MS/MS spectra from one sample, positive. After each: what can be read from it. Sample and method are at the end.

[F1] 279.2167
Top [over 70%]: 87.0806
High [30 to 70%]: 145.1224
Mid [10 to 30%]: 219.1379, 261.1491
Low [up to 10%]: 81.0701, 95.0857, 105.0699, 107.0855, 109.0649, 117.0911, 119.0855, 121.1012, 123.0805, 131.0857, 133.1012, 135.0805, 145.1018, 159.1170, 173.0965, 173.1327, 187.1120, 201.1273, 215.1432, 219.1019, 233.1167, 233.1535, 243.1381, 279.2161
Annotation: [M+H]+ of C14H30O5; a weak lead is CCOCC(C)OCC(C)OCC(C)OCC(C)O or something close to it. Likely class: Organooxygen compounds. Elutes at 6.8 min.
Chance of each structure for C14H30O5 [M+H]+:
CCOCC(C)OCC(C)OCC(C)OCC(C)O (0.37)
2-[2-[2-(2-ethoxypropoxy)propoxy]propoxy]propan-1-ol, CCOC(C)COC(C)COC(C)COC(C)CO (0.11)
none of these (0.52)
Peak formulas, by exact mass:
81.0701: C6H9+ loss of C8H22O5
87.0806: C5H11O+ loss of C9H20O4
95.0857: C7H11+ loss of C7H20O5
105.0699: C8H9+ loss of C6H22O5
107.0855: C8H11+ loss of C6H20O5
109.0649: C7H9O+ loss of C7H22O4
117.0911: C6H13O2+ loss of C8H18O3
119.0855: C9H11+ loss of C5H20O5
121.1012: C9H13+ loss of C5H18O5
123.0805: C8H11O+ loss of C6H20O4
131.0857: C10H11+ loss of C4H20O5
133.1012: C10H13+ loss of C4H18O5
135.0805: C9H11O+ loss of C5H20O4
145.1018: C11H13+ loss of C3H18O5
145.1224: C8H17O2+ loss of C6H14O3
279.2161: C14H31O5+ (precursor)

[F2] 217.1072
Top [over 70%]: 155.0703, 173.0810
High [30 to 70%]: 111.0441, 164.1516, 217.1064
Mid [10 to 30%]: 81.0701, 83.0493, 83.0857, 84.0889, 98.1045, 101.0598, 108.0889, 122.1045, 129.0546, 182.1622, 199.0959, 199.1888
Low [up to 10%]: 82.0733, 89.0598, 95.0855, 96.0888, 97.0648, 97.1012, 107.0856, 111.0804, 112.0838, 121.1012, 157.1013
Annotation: Ion formula probably C10H17O5+. Elutes at 6.8 min.
Peak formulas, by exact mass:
81.0701: C6H9+ loss of C4H8O5
83.0493: C5H7O+ loss of C5H10O4
83.0857: C6H11+ loss of C4H6O5
89.0598: C4H9O2+ loss of C6H8O3
95.0855: C7H11+ loss of C3H6O5
97.0648: C6H9O+ loss of C4H8O4
97.1012: C7H13+ loss of C3H4O5
101.0598: C5H9O2+ loss of C5H8O3
107.0856: C8H11+ loss of C2H6O5
111.0441: C6H7O2+ loss of C4H10O3
111.0804: C7H11O+ loss of C3H6O4
121.1012: C9H13+ loss of CH4O5
129.0546: C6H9O3+ loss of C4H8O2
155.0703: C8H11O3+ loss of C2H6O2
173.0810: C8H13O4+ loss of C2H4O
199.0959: C10H15O4+ loss of H2O
217.1064: C10H17O5+ (precursor)

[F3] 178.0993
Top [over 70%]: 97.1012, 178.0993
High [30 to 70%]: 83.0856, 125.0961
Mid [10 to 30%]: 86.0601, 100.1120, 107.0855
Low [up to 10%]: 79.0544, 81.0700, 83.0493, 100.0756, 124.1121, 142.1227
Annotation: [M+H]+ of C8H16ClNO; best candidate, uncertain: 8-chlorooctanamide, NC(=O)CCCCCCCCl. Likely class: Fatty Acyls. Elutes at 6.7 min.
Chance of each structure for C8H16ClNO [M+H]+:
8-chlorooctanamide, NC(=O)CCCCCCCCl (0.64)
none of these (0.36)
Peak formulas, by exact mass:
79.0544: C6H7+ loss of C2H10ClNO
81.0700: C6H9+ loss of C2H8ClNO
83.0856: C6H11+ loss of C2H6ClNO
86.0601: C4H8NO+ loss of C4H9Cl
97.1012: C7H13+ loss of CH4ClNO
100.0756: C5H10NO+ loss of C3H7Cl
100.1120: C6H14N+ loss of C2H3ClO
142.1227: C8H16NO+ loss of HCl
178.0993: C8H17ClNO+ (precursor)

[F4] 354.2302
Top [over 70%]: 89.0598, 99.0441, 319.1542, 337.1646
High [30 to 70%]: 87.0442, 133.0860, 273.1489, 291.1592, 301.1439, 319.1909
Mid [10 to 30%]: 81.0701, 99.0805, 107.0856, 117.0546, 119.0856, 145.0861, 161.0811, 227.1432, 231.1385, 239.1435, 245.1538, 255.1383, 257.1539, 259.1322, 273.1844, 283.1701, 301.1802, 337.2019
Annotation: Reads as calcium adduct ion (CaC16H37NO3Na+). Elutes at 6.9 min.

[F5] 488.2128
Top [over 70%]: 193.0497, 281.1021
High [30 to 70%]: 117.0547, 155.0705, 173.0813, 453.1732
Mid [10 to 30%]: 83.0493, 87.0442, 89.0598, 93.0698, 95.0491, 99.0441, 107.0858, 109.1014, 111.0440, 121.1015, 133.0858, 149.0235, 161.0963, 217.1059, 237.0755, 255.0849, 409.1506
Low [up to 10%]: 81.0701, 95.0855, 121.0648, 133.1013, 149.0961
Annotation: Ion C22H34NO11+, likely [M+NH4]+ of C22H30O11; structure open. Elutes at 6.9 min.
Peak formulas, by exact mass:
81.0701: C6H9+
83.0493: C5H7O+
87.0442: C4H7O2+
89.0598: C4H9O2+
93.0698: C7H9+
95.0491: C6H7O+
95.0855: C7H11+
99.0441: C5H7O2+
107.0858: C8H11+
109.1014: C8H13+
111.0440: C6H7O2+
117.0547: C5H9O3+
121.0648: C8H9O+
121.1015: C9H13+
133.0858: C6H13O3+
133.1013: C10H13+
149.0235: C8H5O3+
149.0961: C10H13O+
155.0705: C8H11O3+
161.0963: C11H13O+
173.0813: C8H13O4+
193.0497: C10H9O4+
237.0755: C12H13O5+
281.1021: C14H17O6+
409.1506: C20H25O9+ loss of C2H9NO2

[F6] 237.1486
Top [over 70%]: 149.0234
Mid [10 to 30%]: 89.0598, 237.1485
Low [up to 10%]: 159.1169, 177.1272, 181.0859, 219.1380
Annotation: Ion C14H21O3+, likely [M+H]+ of C14H20O3; structure open. Some main peaks are unassigned, so the spectrum may be mixed. Elutes at 6.7 min.

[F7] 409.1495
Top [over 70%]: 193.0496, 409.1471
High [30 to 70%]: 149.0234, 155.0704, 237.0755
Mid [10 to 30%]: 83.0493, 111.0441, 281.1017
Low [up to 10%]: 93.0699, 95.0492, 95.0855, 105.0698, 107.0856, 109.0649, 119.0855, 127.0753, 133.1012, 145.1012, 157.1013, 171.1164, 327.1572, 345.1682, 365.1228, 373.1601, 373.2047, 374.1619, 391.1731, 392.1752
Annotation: Ion C20H25O9+, likely [M+H]+ of C20H24O9; structure open. Elutes at 6.8 min.
Peak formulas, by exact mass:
83.0493: C5H7O+
93.0699: C7H9+
95.0492: C6H7O+
95.0855: C7H11+
105.0698: C8H9+
107.0856: C8H11+
109.0649: C7H9O+
111.0441: C6H7O2+
119.0855: C9H11+
127.0753: C7H11O2+
133.1012: C10H13+
145.1012: C11H13+
149.0234: C8H5O3+
155.0704: C8H11O3+
157.1013: C12H13+
171.1164: C13H15+
193.0496: C10H9O4+
237.0755: C12H13O5+ loss of C8H12O4
281.1017: C14H17O6+ loss of C6H8O3
365.1228: C18H21O8+ loss of C2H4O
409.1471: C20H25O9+ (precursor)

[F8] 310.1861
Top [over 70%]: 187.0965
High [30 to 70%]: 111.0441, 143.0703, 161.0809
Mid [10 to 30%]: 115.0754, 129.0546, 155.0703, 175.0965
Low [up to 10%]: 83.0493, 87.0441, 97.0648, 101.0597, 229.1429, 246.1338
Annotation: Ion formula probably C13H28NO7+. Elutes at 6.7 min.
Peak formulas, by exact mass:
83.0493: C5H7O+
87.0441: C4H7O2+
97.0648: C6H9O+
101.0597: C5H9O2+
111.0441: C6H7O2+ loss of C7H21NO5
115.0754: C6H11O2+ loss of C7H17NO5
129.0546: C6H9O3+ loss of C7H19NO4
143.0703: C7H11O3+ loss of C6H17NO4
155.0703: C8H11O3+ loss of C5H17NO4
161.0809: C7H13O4+ loss of C6H15NO3
175.0965: C8H15O4+ loss of C5H13NO3
229.1429: C12H21O4+ loss of CH7NO3

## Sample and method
Source given for the study: environmental samples
Mass spectrometer: Q Exactive
Study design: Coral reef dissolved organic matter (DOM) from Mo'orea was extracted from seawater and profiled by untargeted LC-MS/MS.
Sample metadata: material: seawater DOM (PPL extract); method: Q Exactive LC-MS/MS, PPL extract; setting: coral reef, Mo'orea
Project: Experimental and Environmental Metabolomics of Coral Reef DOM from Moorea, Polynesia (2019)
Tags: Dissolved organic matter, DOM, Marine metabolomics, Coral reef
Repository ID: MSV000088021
